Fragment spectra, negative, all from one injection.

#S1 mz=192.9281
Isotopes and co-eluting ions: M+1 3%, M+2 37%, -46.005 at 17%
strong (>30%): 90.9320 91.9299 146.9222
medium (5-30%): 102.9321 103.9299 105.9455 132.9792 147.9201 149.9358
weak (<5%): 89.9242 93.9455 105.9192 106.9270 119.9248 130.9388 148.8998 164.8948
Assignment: Reads as inorganic or metal-containing ion. Eluted at 8.3 min. Collision energy 21.5.

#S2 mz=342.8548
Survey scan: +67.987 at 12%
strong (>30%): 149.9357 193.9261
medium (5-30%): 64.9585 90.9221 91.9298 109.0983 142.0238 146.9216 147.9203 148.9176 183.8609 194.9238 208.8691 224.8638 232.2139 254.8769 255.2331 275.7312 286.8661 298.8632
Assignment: Reads as inorganic or metal-containing ion. Eluted at 8.5 min. Collision energy 21.5.

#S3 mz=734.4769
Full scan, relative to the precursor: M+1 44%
strong (>30%): 277.2173 [C18H29O2-] 734.4800 [C41H69NO8P- precursor]
medium (5-30%): 71.0892 71.0926 152.9948 [C3H6O5P-]
weak (<5%): 71.0838 77.0910 474.2592 568.3788 [C38H50NO3-]
Assignment: Likely the lipid PE 36:6 (C41H70NO8P, [M-H]-). Eluted at 8.5 min. Collision energy 21.5.

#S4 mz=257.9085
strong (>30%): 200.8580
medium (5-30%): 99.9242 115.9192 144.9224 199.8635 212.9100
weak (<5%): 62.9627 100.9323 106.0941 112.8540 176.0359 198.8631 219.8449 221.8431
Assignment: Reads as inorganic or metal-containing ion. Eluted at 8.3 min. Collision energy 21.5.

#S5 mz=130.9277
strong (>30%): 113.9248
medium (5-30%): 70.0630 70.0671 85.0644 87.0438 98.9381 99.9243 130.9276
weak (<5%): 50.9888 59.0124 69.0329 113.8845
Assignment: Reads as inorganic or metal-containing ion. Eluted at 8.4 min. Collision energy 21.5.

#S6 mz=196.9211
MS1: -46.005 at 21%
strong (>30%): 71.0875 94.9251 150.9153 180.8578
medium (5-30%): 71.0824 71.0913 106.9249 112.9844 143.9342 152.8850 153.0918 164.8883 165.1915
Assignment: Reads as inorganic or metal-containing ion. Eluted at 8.4 min. Collision energy 21.5.

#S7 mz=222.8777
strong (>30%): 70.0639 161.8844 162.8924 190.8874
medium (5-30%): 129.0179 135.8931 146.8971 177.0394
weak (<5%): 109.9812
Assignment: Reads as inorganic or metal-containing ion. Eluted at 8.4 min. Collision energy 21.5.

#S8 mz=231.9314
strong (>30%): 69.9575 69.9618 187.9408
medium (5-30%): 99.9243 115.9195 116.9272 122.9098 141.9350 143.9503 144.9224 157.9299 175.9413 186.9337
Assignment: Reads as inorganic or metal-containing ion. Eluted at 8.4 min. Collision energy 21.5.

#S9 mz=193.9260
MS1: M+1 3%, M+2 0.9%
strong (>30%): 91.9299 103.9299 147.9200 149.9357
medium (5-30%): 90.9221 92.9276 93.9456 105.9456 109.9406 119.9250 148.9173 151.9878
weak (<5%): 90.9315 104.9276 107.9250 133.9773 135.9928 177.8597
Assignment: Reads as inorganic or metal-containing ion. Eluted at 8.3 min. Collision energy 21.5.

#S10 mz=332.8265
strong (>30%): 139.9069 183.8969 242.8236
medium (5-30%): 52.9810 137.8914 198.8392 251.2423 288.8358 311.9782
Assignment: Reads as inorganic or metal-containing ion. Eluted at 8.3 min. Collision energy 21.5.

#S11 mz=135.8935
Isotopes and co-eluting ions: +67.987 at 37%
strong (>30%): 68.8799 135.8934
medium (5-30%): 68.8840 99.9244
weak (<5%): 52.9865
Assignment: Reads as inorganic or metal-containing ion. Eluted at 8.5 min. Collision energy 21.5.

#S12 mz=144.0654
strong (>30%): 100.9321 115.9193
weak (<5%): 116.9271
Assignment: Reads as inorganic or metal-containing ion. Eluted at 8.5 min. Collision energy 21.5.

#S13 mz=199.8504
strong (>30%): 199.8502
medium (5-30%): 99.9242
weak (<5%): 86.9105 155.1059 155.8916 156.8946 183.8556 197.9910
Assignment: Reads as inorganic or metal-containing ion. Eluted at 8.5 min. Collision energy 21.5.

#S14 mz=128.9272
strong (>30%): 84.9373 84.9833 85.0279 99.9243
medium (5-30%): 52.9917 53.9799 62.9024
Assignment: Reads as inorganic or metal-containing ion. The spectrum may be mixed. Eluted at 8.3 min. Collision energy 21.5.

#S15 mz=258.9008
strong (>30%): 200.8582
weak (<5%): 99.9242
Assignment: Reads as inorganic or metal-containing ion. This scan alone may not settle the call. Eluted at 8.4 min. Collision energy 21.5.

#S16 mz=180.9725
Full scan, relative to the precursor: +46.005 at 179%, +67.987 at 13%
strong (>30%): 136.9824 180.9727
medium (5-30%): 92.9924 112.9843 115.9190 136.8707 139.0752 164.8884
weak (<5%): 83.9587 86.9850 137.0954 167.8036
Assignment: Reads as inorganic or metal-containing ion. Eluted at 8.4 min. Collision energy 21.5.

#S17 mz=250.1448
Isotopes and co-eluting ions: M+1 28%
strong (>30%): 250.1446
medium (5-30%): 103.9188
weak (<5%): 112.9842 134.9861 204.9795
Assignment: Reads as inorganic or metal-containing ion. Eluted at 8.4 min. Collision energy 21.5.

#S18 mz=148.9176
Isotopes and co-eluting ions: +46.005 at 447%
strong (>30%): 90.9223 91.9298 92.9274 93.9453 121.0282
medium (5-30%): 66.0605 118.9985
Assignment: Reads as inorganic or metal-containing ion. Eluted at 8.4 min. Collision energy 21.5.

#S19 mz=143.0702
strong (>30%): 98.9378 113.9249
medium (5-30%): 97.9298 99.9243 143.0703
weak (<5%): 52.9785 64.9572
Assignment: Reads as inorganic or metal-containing ion. The spectrum may be mixed. Eluted at 8.4 min. Collision energy 21.5.

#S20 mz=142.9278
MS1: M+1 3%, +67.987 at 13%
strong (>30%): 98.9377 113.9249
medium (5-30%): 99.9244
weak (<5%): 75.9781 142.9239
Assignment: Reads as inorganic or metal-containing ion. Eluted at 8.3 min. Collision energy 21.5.

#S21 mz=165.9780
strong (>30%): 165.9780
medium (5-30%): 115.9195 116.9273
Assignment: Reads as inorganic or metal-containing ion. This scan alone may not settle the call. Eluted at 8.3 min. Collision energy 21.5.

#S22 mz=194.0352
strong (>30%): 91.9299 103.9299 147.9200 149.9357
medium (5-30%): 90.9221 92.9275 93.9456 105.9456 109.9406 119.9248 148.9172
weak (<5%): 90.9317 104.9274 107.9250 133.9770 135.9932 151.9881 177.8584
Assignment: Reads as inorganic or metal-containing ion. The spectrum may be mixed. Eluted at 8.5 min. Collision energy 21.5.

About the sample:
Organism or sample type: Solanum lycopersicum
Acquired on: Thermo Q Exactive Plus Orbitrap
Treatment: control (no waterlogging)
Strain: Moneymaker
Method: C30 reversed phase, negative mode
Material: roots
Extract: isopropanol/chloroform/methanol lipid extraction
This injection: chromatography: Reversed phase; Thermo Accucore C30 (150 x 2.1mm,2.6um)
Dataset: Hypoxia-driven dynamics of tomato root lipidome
